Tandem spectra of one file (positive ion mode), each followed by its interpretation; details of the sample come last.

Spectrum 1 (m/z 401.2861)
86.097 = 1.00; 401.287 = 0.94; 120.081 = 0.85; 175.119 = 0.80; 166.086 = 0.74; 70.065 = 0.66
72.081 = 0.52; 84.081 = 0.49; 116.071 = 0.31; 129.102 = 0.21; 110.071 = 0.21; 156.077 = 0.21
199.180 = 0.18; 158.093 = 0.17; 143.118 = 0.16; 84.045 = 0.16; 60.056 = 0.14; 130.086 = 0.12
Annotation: Tentatively Arg-Ile-Leu, CCC(C)C(NC(=O)C(N)CCCN=C(N)N)C(=O)NC(CC(C)C)C(=O)O or a related isomer (C18H36N6O4, [M+H]+). Class: Polypeptides. RT 0.5 min.
Peak assignments: 70.065: C4H8N+ | 72.081: C4H10N+ | 84.045: C4H6NO+ | 84.081: C5H10N+ | 86.097: C5H12N+ | 110.071: C5H8N3+ | 116.071: C5H10NO2+ | 120.081: C8H10N+ | 129.102: C6H13N2O+ | 130.086: C6H12NO2+ | 143.118: C7H15N2O+ | 156.077: C6H10N3O2+ | 158.093: C6H12N3O2+ | 166.086: C9H12NO2+ | 175.119: C6H15N4O2+ | 199.180: C11H23N2O+ | 401.287: precursor

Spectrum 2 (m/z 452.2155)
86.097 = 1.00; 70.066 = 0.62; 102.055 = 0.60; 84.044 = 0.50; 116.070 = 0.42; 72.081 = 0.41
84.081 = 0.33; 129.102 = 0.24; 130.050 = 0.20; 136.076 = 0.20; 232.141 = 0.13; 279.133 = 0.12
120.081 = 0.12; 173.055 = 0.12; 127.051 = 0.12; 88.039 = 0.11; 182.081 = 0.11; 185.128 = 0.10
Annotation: Low-mass fragments fit 173.055 C6H9N2O4+, 136.076 C8H10NO+, 130.050 C5H8NO3+, 120.081 C8H10N+, 116.070 C5H10NO2+, 102.055 C4H8NO2+, 88.039 C3H6NO2+, 86.097 C5H12N+, 84.081 C5H10N+, 84.044 C4H6NO+, 72.081 C4H10N+, 70.066 C4H8N+. Often a marker: 136.076 (tyrosine immonium), 86.097 (leucine or isoleucine immonium), 84.081 (lysine or pipecolate immonium); isomers are possible. No formula scored well. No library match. RT 0.7 min.

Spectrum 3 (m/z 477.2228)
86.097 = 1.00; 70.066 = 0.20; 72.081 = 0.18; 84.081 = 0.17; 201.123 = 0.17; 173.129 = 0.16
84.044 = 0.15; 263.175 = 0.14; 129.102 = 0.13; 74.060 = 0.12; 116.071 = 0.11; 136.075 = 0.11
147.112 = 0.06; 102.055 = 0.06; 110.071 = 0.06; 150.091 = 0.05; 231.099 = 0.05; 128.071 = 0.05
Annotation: Low-mass fragments fit 147.112 C6H15N2O2+, 116.071 C5H10NO2+, 102.055 C4H8NO2+, 86.097 C5H12N+, 84.081 C5H10N+, 84.044 C4H6NO+, 74.060 C3H8NO+, 72.081 C4H10N+, 70.066 C4H8N+. Often a marker: 84.081 (lysine or pipecolate immonium), 70.066 (proline immonium); isomers are possible. Formula candidates: C24H33N2O8+ (97% of fragment height). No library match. RT 0.7 min.

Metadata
Source: Mus musculus
Acquired on: Q Exactive
Study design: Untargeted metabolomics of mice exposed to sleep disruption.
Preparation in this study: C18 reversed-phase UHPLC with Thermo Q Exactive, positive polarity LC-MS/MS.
Strain: C57BL/6N
Treatment: sleep disruption (group not specified)
Method: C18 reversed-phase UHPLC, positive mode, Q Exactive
Dataset: ONR MouseStudy
